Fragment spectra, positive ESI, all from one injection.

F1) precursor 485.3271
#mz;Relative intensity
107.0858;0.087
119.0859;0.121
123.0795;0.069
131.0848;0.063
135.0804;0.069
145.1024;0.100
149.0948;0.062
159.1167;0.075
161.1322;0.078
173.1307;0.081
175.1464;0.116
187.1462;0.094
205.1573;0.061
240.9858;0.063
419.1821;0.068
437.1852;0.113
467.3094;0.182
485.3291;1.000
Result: Small ions: 161.1322 C12H17+, 119.0859 C9H11+, 107.0858 C8H11+. It comes off at 219 s.

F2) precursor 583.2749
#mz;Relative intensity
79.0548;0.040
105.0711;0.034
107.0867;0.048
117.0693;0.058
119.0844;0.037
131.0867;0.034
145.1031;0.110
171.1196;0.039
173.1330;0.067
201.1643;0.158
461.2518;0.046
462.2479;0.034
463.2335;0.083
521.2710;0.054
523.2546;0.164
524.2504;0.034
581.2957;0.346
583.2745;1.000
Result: Mass differences fit C2H4O2 to 523.2546. Small ions: 173.1330 C13H17+, 117.0693 C9H9+, 79.0548 C6H7+. It comes off at 222 s.

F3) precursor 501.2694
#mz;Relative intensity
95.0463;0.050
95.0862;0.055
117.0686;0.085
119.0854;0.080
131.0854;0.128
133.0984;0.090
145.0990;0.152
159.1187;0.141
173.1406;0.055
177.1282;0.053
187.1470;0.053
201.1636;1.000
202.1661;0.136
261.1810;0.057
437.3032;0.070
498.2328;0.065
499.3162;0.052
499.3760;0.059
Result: Tentative composition C25H41O10+. A better scan would help confirm this. Estimated probability 0.78. It comes off at 220 s.

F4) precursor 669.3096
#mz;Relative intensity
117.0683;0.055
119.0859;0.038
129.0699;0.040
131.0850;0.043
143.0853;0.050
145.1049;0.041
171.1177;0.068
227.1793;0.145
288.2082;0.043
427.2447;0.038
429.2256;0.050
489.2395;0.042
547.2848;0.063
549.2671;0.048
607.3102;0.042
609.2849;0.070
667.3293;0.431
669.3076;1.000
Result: Assigned ions: 607.3102 C30H48NaO11+, 429.2256 C23H34NaO6+, 227.1793 C17H23+, 171.1177 C13H15+, 143.0853 C11H11+, 131.0850 C10H11+. Tentative composition C31H50NaO14+. It comes off at 224 s.

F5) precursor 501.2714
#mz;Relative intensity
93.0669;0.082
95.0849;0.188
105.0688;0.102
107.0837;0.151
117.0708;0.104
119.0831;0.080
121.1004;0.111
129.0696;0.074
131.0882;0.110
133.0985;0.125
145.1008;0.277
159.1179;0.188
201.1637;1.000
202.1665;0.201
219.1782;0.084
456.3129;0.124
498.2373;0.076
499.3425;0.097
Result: Tentative composition C25H41O10+. A better scan would help confirm this. Estimated probability 0.71. It comes off at 222 s.

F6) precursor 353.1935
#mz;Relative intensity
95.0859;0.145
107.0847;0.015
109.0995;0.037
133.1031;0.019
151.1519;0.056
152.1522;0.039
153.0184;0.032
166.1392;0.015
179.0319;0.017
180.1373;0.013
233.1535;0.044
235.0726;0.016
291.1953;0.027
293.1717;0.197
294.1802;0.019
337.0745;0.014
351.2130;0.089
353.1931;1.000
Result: Tentative composition C17H30NaO6+. A better scan would help confirm this. Estimated probability 0.84. It comes off at 230 s.

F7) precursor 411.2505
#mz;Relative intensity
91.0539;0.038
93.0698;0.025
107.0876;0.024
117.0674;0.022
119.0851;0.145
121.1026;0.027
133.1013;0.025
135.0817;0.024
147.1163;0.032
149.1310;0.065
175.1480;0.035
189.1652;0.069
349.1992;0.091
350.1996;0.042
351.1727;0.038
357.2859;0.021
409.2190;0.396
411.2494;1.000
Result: Tentative composition C24H36NaO4+. A better scan would help confirm this. It comes off at 216 s.

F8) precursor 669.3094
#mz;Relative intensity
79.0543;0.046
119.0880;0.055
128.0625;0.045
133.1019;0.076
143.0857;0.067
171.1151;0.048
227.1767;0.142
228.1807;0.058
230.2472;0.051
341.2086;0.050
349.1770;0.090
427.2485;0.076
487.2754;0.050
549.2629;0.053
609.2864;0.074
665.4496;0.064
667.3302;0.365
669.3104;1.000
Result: Fragment formulas: 609.2864 C29H46NaO12+, 341.2086 C20H30NaO3+, 143.0857 C11H11+, 133.1019 C10H13+. Tentative composition C31H50NaO14+. It comes off at 228 s.

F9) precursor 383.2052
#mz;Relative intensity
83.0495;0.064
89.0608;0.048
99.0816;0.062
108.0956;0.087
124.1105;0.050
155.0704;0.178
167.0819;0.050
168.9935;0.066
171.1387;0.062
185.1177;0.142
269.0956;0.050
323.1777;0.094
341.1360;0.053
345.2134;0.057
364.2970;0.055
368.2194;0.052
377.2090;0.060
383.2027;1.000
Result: Small ions: 171.1387 C10H19O2+, 155.0704 C8H11O3+, 83.0495 C5H7O+. It comes off at 218 s.

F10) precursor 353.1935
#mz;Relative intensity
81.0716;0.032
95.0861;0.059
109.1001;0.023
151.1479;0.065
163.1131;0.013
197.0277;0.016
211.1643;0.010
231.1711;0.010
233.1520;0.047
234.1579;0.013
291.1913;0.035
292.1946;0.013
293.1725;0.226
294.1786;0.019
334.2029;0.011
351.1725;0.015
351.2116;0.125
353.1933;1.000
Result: Tentative composition C17H30NaO6+. A better scan would help confirm this. Estimated probability 0.87. It comes off at 228 s.

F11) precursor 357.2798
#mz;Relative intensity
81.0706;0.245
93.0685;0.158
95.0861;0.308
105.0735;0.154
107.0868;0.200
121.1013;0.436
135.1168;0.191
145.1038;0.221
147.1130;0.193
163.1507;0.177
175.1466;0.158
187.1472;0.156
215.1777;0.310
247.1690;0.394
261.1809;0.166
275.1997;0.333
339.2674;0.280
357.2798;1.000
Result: Fragments: 339.2674 C24H35O+, 275.1997 C18H27O2+, 247.1690 C16H23O2+, 121.1013 C9H13+, 95.0861 C7H11+, 81.0706 C6H9+. Tentative composition C24H37O2+. It comes off at 226 s.

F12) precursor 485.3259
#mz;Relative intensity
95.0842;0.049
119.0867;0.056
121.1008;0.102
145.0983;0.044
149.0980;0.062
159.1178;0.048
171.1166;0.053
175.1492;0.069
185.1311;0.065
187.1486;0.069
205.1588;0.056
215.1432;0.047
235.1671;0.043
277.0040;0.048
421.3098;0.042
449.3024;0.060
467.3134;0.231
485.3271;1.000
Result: Peaks explained: 467.3134 C30H43O4+, 121.1008 C9H13+. Composition C30H45O5+; not identified further. It comes off at 220 s.

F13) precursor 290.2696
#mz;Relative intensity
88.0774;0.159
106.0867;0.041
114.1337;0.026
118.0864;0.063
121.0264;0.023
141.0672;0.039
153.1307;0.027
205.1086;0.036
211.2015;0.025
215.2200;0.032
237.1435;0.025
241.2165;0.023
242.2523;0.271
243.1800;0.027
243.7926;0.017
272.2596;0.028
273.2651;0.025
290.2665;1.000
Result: Mass differences fit H2O to 272.2596. Small ions: 118.0864 C5H12NO2+, 106.0867 C4H12NO2+. It comes off at 230 s.

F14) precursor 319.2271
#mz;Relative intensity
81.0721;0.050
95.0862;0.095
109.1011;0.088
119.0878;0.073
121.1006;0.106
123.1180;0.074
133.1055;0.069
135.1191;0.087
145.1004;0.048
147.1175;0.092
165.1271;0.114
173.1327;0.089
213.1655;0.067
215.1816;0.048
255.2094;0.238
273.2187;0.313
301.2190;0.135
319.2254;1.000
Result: Peaks explained: 165.1271 C11H17O+, 121.1006 C9H13+. Composition C20H31O3+; not identified further. It comes off at 229 s.

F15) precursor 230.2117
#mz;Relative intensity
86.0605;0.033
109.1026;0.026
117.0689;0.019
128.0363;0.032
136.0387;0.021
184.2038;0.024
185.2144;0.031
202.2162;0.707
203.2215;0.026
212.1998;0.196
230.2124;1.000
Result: Likely formula C13H27NO2 ([M+H]+, ion C13H28NO2+). A better scan would help confirm this. Estimated probability 0.87. It comes off at 219 s.

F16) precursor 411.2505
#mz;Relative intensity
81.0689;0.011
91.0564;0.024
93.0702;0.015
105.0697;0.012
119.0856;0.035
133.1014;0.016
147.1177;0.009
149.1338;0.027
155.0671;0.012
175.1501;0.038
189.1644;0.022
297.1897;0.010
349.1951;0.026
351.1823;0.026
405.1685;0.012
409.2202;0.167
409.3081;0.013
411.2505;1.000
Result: Fragment formulas: 189.1644 C14H21+, 133.1014 C10H13+, 119.0856 C9H11+, 93.0702 C7H9+. Tentative composition C24H36NaO4+. It comes off at 215 s.

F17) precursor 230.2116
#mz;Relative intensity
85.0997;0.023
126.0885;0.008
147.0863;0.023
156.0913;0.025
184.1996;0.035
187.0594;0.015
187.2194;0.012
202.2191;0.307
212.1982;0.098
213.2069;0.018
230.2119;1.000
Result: Composition C13H28NO2+; not identified further. A better scan would help confirm this. It comes off at 216 s.

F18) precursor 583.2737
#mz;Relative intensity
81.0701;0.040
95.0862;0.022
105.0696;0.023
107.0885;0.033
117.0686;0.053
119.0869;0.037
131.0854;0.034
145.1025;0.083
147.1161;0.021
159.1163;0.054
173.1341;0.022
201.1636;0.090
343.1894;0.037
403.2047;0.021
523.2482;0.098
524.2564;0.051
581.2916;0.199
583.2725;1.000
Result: Small ions: 159.1163 C12H15+, 131.0854 C10H11+, 81.0701 C6H9+. It comes off at 220 s.

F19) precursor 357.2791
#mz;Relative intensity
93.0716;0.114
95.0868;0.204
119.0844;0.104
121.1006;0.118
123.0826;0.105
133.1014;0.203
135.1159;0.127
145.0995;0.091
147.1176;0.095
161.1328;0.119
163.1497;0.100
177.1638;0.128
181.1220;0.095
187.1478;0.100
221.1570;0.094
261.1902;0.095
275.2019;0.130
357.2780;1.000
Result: Peaks explained: 177.1638 C13H21+, 133.1014 C10H13+. Composition C24H37O2+; not identified further. It comes off at 225 s.

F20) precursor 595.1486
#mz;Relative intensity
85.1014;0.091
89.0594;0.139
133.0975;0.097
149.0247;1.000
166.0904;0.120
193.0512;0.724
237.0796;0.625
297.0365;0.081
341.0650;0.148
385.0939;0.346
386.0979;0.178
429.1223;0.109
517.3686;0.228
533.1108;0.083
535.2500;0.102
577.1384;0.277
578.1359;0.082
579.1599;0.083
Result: Mass differences fit H2O to 577.1384. Small ions: 133.0975 C5H13N2O2+, 89.0594 C4H9O2+, 85.1014 C6H13+. It comes off at 223 s.

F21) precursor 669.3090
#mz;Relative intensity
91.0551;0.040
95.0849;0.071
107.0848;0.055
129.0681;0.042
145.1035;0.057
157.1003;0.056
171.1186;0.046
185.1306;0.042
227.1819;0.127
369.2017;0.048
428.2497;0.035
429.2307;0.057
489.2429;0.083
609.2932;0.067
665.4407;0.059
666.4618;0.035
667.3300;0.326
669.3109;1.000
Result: Tentative composition C31H50NaO14+. A better scan would help confirm this. It comes off at 227 s.

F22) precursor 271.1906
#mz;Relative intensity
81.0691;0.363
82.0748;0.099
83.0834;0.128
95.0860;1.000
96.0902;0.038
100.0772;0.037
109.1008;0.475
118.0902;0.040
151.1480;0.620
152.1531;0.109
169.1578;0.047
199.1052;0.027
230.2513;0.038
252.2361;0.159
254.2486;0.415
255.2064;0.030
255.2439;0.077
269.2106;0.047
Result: Likely formula C15H26O4 ([M+H]+, ion C15H27O4+). A better scan would help confirm this. Estimated probability 0.84. It comes off at 229 s.

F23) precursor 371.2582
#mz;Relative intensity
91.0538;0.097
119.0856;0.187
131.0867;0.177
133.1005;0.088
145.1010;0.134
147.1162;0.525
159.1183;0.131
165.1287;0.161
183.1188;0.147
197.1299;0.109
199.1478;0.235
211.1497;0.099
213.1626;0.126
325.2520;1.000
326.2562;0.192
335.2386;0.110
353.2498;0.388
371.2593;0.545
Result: Composition C24H35O3+; not identified further. A better scan would help confirm this. Estimated probability 0.98. It comes off at 216 s.
Possible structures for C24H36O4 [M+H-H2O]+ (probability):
3,12-Diketocholanic acid, CC(CCC(=O)O)C1CCC2C3CCC4CC(=O)CCC4(C)C3CC(=O)C12C, p=0.33
3,6-Diketocholanic acid, CC(CCC(=O)O)C1CCC2C3CC(=O)C4CC(=O)CCC4(C)C3CCC12C, p=0.03
3,7-Diketocholanic acid, CC(CCC(=O)O)C1CCC2C3C(=O)CC4CC(=O)CCC4(C)C3CCC12C, p=0.03
other, p=0.61

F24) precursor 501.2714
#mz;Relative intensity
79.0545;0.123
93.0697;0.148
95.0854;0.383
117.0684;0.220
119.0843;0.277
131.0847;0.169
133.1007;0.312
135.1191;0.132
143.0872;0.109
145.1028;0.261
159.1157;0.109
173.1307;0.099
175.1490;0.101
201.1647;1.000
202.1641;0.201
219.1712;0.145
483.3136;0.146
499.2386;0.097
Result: Tentative composition C25H41O10+. A better scan would help confirm this. It comes off at 222 s.

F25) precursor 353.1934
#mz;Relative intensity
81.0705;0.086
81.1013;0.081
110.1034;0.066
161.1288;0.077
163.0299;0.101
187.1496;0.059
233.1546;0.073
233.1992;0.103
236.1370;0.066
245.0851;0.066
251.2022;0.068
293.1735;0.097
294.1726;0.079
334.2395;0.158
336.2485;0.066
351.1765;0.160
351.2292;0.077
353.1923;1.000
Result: Tentative composition C17H30NaO6+. A better scan would help confirm this. It comes off at 225 s.

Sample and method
Species: Homo sapiens
Acquired on: maXis
Study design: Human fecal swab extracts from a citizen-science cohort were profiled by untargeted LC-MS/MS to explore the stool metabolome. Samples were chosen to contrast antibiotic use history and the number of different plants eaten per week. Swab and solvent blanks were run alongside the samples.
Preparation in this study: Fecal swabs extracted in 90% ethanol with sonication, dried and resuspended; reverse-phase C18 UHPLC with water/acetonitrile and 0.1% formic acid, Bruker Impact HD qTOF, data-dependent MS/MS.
Material: feces (swab extract)
Extract: 90% ethanol
Dataset: AMG 500 09202016
Keywords: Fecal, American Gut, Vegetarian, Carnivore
